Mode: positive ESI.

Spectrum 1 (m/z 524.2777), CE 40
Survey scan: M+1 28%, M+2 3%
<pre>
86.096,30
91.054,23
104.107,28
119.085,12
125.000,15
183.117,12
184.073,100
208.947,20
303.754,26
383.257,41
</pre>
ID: Tentative formulas, best first: C27H43NO7P+ (73% of fragment height); C34H38NO4+ (69% of fragment height). Small ions: 119.085 C9H11+, 104.107 C5H14NO+, 91.054 C7H7+, 86.096 C5H12N+. Commonly read as 104.107 (choline), 91.054 (benzyl or tropylium), though other structures fit. Observed at 536 s.

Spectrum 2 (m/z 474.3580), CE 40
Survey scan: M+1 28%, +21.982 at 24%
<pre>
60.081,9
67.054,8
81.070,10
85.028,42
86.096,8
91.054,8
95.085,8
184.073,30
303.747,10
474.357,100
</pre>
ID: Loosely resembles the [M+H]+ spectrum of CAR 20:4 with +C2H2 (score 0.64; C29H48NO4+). Tentative formulas, best first: C29H48NO4+ (80% of fragment height). Under C29H48NO4+: fragments: 95.085 C7H11+, 91.054 C7H7+, 86.096 C5H12N+, 85.028 C4H5O2+, 81.070 C6H9+, 67.054 C5H7+, 60.081 C3H10N+. Observed at 536 s.

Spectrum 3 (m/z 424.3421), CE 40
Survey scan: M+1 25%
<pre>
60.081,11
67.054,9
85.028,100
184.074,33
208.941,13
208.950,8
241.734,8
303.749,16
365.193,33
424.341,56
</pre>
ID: Small ions: 85.028 C4H5O2+, 67.054 C5H7+, 60.081 C3H10N+. Commonly read as 85.028 (the acylcarnitine marker), though other structures fit. Observed at 537 s.

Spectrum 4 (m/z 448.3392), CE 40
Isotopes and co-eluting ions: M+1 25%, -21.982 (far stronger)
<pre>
86.096,4
98.984,6
107.010,5 C4H4NaO2+
157.013,3
183.042,8
184.074,14
303.761,4
389.236,4
389.265,100 C22H38NaO4+ (loss of C3H9N)
448.339,4 precursor
</pre>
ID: Likely formula C25H47NO4 ([M+Na]+, ion C25H47NNaO4+). Likely class: Fatty Acyls. Observed at 538 s.

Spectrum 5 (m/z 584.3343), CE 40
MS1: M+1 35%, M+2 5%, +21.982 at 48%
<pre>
60.081,13 C3H10N+
71.073,6
86.096,48 C5H12N+
98.984,5 H4O4P+
104.107,70 C5H14NO+
125.000,31 C2H6O4P+
184.073,100
566.321,5
584.334,21 precursor
</pre>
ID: Tentatively the lipid LPC 22:6;O (C30H50NO8P, [M+H]+). Observed at 539 s.

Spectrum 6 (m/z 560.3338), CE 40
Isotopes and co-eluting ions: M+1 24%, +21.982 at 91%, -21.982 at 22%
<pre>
79.896,8
86.096,45 C5H12N+
104.107,76 C5H14NO+
125.000,23
184.073,100
208.945,20
216.979,8
303.757,17
336.208,7
560.331,31 precursor
</pre>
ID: Ion formula probably C26H52NNaO8P+. This ion alone may not settle the call. Observed at 539 s.

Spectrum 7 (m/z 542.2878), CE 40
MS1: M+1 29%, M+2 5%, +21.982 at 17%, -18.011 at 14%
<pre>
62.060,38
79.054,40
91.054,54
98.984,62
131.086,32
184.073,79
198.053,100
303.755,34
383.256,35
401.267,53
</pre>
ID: Tentative formulas, best first: C27H45NO8P+ (91% of fragment height). Under C27H45NO8P+: fragment formulas: 383.256 C18H40O6P+, 198.053 C5H13NO5P+, 131.086 C10H11+, 98.984 H4O4P+, 91.054 C7H7+, 79.054 C6H7+, 62.060 C2H8NO+. Observed at 539 s.

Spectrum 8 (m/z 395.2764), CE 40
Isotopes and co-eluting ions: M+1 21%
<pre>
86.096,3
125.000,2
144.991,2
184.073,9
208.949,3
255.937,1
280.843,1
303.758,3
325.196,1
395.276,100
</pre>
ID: Small ions: 86.096 C5H12N+. Observed at 540 s.

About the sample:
Species: Homo sapiens
MS platform: Thermo Q Exactive HF-X Orbitrap
Run details: treatment: beta-glucan; material: monocytes (cultured cells); method: reversed phase C18, positive mode; chromatography: Reversed phase; ACQUITY UPLC BEH C18 (100 x 2.1mm,1.7um); sample source: Cultured cells
Study: Lactate activates trained immunity by fueling the tricarboxylic acid cycle and regulating histone lactylation
Repository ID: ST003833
